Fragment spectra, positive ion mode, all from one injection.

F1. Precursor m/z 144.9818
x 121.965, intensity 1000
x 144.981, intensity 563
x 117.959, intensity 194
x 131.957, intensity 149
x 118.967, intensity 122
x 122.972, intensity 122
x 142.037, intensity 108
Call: Likely inorganic or metal-containing ion. (p = 0.80). tR 8.4 min.

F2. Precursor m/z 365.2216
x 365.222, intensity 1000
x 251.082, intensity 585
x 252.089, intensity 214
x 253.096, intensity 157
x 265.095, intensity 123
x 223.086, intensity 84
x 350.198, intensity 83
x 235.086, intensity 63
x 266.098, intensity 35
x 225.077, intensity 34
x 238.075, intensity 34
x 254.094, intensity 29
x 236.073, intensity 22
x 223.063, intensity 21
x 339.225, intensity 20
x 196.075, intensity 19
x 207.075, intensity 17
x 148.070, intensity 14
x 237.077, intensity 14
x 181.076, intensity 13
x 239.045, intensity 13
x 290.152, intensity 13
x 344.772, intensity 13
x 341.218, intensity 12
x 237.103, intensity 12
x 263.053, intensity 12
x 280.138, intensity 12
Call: Ion formula C23H29N2O2+; adduct and structure open. tR 8.0 min.

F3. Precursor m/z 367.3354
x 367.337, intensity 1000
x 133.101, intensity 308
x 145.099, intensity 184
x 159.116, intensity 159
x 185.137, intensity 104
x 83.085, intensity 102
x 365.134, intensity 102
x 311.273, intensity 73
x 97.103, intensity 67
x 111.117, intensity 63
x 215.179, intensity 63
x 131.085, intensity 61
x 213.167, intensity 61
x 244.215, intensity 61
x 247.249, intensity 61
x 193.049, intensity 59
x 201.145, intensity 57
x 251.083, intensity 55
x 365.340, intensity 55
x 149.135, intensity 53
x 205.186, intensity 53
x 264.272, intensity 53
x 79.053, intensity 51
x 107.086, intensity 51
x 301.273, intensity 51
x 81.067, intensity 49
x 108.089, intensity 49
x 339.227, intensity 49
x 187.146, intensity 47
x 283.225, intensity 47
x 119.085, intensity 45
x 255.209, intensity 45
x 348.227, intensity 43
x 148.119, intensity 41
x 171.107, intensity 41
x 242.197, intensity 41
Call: Precursor loses C4H8 to 311.273. Small ions: 159.116 C12H15+, 133.101 C10H13+, 131.085 C10H11+, 119.085 C9H11+, 83.085 C6H11+. Formula: undetermined. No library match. tR 8.3 min.

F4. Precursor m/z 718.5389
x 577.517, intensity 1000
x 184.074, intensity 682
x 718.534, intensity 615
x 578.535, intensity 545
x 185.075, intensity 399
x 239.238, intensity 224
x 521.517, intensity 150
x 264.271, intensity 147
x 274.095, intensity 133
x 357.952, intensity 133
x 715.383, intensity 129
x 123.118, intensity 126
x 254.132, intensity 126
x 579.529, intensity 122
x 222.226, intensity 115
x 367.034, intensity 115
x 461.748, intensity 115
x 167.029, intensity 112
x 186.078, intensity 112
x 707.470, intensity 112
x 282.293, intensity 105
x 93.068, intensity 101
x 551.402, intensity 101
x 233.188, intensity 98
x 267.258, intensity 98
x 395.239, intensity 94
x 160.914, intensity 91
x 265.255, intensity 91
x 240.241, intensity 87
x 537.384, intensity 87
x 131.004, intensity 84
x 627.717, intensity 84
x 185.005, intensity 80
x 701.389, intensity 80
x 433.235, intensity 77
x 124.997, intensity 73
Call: Tentative composition C39H77NO8P+. tR 8.5 min.

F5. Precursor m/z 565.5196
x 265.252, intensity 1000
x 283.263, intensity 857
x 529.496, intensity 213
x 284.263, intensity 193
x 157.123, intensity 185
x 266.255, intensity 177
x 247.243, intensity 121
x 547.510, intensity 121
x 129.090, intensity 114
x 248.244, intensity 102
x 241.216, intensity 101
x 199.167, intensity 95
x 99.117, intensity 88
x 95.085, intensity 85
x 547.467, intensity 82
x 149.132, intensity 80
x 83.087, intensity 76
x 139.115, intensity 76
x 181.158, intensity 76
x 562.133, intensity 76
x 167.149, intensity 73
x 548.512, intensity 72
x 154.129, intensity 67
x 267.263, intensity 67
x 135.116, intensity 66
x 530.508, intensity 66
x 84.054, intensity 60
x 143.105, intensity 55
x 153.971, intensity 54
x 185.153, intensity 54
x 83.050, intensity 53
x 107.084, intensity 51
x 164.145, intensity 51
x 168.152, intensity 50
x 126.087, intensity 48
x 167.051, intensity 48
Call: Ion formula C36H69O4+; adduct and structure open. This scan alone may not settle the call. tR 8.0 min.

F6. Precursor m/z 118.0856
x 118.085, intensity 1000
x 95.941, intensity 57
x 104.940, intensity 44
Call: Tentative composition C5H12NO2+. This scan alone may not settle the call. tR 8.1 min.

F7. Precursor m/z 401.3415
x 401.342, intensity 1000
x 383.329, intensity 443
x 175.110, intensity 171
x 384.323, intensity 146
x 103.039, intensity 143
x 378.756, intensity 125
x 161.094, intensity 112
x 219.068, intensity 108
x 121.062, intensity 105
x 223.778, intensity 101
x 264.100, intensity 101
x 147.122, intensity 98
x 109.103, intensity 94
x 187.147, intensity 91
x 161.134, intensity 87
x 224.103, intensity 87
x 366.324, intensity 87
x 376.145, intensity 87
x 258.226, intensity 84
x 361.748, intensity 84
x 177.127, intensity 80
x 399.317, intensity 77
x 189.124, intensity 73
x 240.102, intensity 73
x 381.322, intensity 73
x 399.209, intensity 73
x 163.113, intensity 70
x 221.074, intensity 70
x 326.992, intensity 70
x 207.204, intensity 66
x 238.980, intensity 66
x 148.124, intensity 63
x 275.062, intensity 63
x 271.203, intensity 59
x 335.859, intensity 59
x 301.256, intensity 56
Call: C27H45O2+; most likely C27H44O2 as [M+H]+. No structure assigned. tR 8.2 min.

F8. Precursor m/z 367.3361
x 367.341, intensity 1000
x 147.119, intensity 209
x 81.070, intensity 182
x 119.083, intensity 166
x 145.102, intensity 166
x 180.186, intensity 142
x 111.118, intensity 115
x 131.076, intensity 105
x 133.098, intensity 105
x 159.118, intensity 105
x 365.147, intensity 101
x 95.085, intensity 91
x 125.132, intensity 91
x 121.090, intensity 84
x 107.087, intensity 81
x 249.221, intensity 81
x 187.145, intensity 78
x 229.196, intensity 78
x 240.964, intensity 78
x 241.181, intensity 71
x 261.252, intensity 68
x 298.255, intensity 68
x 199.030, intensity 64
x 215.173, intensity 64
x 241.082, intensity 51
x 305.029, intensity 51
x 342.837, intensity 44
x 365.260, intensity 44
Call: Small ions: 125.132 C9H17+, 95.085 C7H11+. Formula: undetermined. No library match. tR 8.3 min.

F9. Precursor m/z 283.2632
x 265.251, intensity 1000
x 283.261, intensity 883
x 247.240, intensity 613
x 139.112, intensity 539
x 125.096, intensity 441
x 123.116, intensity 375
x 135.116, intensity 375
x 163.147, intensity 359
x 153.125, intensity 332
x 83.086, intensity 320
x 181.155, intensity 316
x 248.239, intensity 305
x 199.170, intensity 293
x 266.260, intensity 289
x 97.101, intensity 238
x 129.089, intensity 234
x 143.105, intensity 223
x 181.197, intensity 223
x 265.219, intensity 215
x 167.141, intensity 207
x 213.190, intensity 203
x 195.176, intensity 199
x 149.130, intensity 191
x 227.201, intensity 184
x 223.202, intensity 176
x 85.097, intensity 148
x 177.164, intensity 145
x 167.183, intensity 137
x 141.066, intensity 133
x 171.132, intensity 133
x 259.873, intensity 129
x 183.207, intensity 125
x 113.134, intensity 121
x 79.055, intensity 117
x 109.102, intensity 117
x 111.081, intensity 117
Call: Ion formula C18H35O2+; adduct and structure open. tR 8.0 min.

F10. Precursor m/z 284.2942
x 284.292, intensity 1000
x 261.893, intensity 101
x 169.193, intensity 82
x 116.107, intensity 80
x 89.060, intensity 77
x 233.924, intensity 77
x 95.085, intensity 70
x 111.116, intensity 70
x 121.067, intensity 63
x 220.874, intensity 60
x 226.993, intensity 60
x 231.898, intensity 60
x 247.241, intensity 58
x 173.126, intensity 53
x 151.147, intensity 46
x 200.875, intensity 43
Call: C18H38NO+; most likely C18H37NO as [M+H]+. No structure assigned. tR 7.9 min.

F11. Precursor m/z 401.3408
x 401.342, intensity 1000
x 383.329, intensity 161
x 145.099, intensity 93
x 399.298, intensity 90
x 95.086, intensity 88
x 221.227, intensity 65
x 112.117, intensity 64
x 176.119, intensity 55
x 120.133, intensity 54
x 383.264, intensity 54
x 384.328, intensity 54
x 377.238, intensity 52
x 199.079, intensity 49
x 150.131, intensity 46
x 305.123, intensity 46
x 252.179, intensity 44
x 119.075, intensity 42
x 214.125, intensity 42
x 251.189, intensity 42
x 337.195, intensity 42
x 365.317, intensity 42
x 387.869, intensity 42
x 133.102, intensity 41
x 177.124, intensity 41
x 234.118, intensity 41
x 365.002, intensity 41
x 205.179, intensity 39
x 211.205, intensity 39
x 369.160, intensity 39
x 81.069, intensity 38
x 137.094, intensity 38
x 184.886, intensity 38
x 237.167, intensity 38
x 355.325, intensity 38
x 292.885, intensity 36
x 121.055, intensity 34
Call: Ion formula C27H45O2+; adduct and structure open. tR 8.2 min.

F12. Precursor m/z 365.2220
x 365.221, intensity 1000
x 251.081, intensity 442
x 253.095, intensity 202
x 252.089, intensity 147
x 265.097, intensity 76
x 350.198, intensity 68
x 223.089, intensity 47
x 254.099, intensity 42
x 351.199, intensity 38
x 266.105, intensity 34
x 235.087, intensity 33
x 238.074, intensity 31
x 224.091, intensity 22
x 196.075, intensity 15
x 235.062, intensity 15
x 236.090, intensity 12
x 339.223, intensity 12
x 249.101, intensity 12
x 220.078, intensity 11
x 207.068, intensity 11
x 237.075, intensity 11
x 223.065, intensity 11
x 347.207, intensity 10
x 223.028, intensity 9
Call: [M+H]+ of C23H28N2O2; a weak lead is 1-(methylamino)-4-(octylamino)anthracene-9,10-dione, CCCCCCCCNc1ccc(NC)c2c1C(=O)c1ccccc1C2=O or something close to it. Likely class: Anthracenes. (p = 0.52). tR 8.0 min.
Candidates for C23H28N2O2 [M+H]+, with the chance of each: 1-(methylamino)-4-(octylamino)anthracene-9,10-dione, CCCCCCCCNc1ccc(NC)c2c1C(=O)c1ccccc1C2=O: 0.28; 1-(2-ethylhexylamino)-4-(methylamino)anthracene-9,10-dione, CCCCC(CC)CNc1ccc(NC)c2c1C(=O)c1ccccc1C2=O: 0.20; none of these: 0.52
Assigned peaks: m/z 235.087 C15H11N2O+; m/z 251.081 C15H11N2O2+; m/z 252.089 C15H12N2O2+•; m/z 265.097 C16H13N2O2+; m/z 350.198 C22H26N2O2+•; m/z 365.221 C23H29N2O2+ precursor

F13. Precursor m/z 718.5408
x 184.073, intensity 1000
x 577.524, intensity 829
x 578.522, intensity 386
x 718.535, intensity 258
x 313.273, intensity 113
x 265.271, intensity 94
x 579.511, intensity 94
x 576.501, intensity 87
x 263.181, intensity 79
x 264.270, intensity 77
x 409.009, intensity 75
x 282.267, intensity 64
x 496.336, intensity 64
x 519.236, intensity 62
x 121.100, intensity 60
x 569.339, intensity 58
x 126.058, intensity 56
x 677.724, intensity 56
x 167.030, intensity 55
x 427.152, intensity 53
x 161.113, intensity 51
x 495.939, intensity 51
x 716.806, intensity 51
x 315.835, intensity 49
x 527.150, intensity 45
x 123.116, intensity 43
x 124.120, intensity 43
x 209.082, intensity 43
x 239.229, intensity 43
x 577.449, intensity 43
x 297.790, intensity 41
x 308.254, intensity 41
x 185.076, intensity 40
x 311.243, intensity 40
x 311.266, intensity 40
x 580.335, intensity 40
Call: Tentative composition C39H77NO8P+. This scan alone may not settle the call. tR 8.5 min.

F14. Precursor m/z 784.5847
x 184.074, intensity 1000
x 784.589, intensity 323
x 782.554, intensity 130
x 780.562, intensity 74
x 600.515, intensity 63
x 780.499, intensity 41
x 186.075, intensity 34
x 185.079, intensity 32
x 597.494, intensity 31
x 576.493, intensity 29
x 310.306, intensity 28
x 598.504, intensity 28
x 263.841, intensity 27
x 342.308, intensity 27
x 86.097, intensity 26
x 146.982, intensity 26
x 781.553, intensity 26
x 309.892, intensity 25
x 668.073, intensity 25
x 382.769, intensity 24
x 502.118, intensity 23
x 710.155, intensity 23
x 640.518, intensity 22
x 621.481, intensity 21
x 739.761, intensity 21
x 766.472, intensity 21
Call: Ion formula C44H83NO8P+; adduct and structure open. tR 8.4 min.

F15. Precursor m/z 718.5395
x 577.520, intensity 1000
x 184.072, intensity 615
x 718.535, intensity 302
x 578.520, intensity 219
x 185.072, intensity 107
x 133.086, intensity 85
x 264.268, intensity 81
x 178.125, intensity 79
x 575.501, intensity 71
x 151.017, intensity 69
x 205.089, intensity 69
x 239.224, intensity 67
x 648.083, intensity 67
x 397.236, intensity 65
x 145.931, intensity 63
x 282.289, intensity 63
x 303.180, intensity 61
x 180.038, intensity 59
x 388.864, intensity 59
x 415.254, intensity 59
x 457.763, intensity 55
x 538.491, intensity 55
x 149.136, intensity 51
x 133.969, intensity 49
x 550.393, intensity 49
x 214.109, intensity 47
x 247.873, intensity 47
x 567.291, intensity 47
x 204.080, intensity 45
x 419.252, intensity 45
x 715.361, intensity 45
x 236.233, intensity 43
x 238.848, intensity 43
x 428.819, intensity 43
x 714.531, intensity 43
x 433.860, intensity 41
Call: Ion formula C39H77NO8P+; adduct and structure open. tR 8.4 min.

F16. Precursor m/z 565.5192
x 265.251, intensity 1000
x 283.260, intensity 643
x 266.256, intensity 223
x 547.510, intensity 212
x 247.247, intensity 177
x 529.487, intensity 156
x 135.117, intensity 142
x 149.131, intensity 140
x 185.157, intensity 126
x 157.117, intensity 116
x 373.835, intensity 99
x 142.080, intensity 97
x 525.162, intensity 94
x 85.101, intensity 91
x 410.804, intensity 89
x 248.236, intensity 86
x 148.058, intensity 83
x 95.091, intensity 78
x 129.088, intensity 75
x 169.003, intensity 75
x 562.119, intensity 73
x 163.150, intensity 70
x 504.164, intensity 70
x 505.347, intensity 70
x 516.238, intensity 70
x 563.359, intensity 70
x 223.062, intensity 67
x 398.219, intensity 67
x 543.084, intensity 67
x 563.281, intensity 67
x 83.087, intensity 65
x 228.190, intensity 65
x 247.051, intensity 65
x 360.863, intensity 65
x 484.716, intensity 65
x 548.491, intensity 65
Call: Ion formula C36H69O4+; adduct and structure open. Much of the strong signal is not assigned to this ion. tR 8.1 min.

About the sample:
Organism: Mus musculus
Acquired on: Bruker impact HD (Q-TOF)
Study design: Maternal and fetal metabolites of pregnant mice at embryonic day 16.5 were profiled by LC-MS.
Run details: time: embryonic day 16.5
Project: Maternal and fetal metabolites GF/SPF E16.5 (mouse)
